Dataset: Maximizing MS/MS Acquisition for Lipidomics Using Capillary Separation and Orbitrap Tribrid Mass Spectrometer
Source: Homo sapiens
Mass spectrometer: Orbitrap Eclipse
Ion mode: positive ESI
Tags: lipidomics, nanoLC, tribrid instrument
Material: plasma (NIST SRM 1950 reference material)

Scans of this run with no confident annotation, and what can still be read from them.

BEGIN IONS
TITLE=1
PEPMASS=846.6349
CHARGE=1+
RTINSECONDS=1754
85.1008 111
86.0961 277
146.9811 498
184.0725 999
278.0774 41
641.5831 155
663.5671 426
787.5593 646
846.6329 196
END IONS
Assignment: Neutral losses: C3H9N to 787.5593. Fragments with one fitting formula: 86.0961 C5H12N+, 85.1008 C6H13+. No confident formula. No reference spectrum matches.

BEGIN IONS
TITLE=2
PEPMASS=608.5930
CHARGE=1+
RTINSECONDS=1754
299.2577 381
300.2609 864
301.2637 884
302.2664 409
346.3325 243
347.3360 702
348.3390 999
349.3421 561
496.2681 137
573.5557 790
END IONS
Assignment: Neutral losses: H2O + NH3 to 573.5557. No confident formula. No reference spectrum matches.

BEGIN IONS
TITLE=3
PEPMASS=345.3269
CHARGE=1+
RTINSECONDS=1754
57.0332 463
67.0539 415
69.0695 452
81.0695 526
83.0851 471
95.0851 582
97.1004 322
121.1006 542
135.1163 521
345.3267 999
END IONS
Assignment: Fragments with one fitting formula: 135.1163 C10H15+, 121.1006 C9H13+, 97.1004 C7H13+, 95.0851 C7H11+, 83.0851 C6H11+, 81.0695 C6H9+, 69.0695 C5H9+, 67.0539 C5H7+, 57.0332 C3H5O+. Candidate ion formulas, none certain: C23H41N2+, score 0.38. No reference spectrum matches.

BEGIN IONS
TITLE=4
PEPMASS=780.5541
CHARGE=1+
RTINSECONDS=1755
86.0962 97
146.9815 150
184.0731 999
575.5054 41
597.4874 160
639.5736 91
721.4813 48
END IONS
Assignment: Likely the lipid PC 36:5 (C44H78NO8P, [M+H]+). (p = 0.81).
Peak assignments: 86.0962 C5H12N+; 184.0731 C5H15NO4P+; 597.4874 C39H65O4+

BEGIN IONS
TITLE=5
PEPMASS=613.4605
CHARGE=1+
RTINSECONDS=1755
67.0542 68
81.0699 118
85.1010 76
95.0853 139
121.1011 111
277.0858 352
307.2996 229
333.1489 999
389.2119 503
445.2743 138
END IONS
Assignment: Fragments with one fitting formula: 121.1011 C9H13+, 95.0853 C7H11+, 85.1010 C6H13+, 81.0699 C6H9+, 67.0542 C5H7+. No confident formula. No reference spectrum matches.

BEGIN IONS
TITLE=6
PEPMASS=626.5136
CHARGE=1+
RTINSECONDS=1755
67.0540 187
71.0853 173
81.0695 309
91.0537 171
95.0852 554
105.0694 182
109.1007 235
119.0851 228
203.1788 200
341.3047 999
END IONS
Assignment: Candidate ion formulas, none certain: C40H68NO4+, score 0.80. If right, neutral C40H64O4, [M+NH4]+. Assuming C40H68NO4+: assigned ions: 341.3047 C21H41O3+, 203.1788 C15H23+, 119.0851 C9H11+, 109.1007 C8H13+, 105.0694 C8H9+, 95.0852 C7H11+, 91.0537 C7H7+, 81.0695 C6H9+, 71.0853 C5H11+, 67.0540 C5H7+. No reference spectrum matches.

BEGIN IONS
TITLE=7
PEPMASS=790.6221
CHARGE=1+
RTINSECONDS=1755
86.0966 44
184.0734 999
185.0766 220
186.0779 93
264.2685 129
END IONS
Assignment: Best ion formula, uncertain: C44H87NO8P+. What was isolated is the M+2 isotope of that ion. (p = 0.53)

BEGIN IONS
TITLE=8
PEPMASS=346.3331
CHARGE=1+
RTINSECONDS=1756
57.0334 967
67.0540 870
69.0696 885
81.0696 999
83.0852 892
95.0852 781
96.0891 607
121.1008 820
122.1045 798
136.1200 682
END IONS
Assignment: Fragments with one fitting formula: 121.1008 C9H13+, 95.0852 C7H11+, 83.0852 C6H11+, 81.0696 C6H9+, 69.0696 C5H9+, 67.0540 C5H7+, 57.0334 C3H5O+. No confident formula. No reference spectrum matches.

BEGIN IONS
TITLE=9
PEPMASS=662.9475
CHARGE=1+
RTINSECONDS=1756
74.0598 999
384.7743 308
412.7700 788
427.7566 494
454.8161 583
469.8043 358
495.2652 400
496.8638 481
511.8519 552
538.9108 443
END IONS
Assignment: Likely inorganic or metal-containing ion. (p = 0.80)

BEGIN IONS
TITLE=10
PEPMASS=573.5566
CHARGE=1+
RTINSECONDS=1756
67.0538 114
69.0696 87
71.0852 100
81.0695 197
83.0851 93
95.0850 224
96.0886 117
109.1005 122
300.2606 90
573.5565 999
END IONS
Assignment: Candidate ion formulas, none certain: C34H73N2O4+, score 0.51. Assuming C34H73N2O4+: main product ions: 109.1005 C8H13+, 95.0850 C7H11+, 83.0851 C6H11+, 81.0695 C6H9+, 71.0852 C5H11+, 69.0696 C5H9+, 67.0538 C5H7+. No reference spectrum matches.

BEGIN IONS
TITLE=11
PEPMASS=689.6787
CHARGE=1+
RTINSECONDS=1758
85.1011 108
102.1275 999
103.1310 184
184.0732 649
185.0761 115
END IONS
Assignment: Fragments with one fitting formula: 102.1275 C6H16N+, 85.1011 C6H13+. No confident formula. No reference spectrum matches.

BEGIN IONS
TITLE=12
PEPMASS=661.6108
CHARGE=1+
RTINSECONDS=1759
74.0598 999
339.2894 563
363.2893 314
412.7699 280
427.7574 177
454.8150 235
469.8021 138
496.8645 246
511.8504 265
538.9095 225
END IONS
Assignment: Fragments with one fitting formula: 74.0598 C3H8NO+. No confident formula. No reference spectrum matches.

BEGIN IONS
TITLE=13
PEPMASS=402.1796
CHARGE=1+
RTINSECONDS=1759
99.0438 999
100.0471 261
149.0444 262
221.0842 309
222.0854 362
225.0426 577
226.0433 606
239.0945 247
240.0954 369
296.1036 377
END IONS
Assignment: Fragments with one fitting formula: 149.0444 C5H9O5+, 99.0438 C5H7O2+. No confident formula. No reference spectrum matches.

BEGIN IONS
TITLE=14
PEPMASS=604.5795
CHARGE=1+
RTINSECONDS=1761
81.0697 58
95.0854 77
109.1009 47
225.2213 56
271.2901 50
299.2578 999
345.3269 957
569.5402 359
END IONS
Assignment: Neutral losses: H2O + NH3 to 569.5402. Fragments with one fitting formula: 95.0854 C7H11+, 81.0697 C6H9+. No confident formula. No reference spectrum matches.

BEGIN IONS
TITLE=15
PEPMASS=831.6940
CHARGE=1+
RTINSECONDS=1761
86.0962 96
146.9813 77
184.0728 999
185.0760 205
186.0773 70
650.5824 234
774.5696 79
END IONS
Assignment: Likely the lipid SM 42:1;O3 (C47H95N2O7P, [M+H]+). Another ion of the same compound would help confirm this. (p = 0.88).
Peak assignments: 86.0962 C5H12N+; 184.0728 C5H15NO4P+; 650.5824 C37H81NO5P+
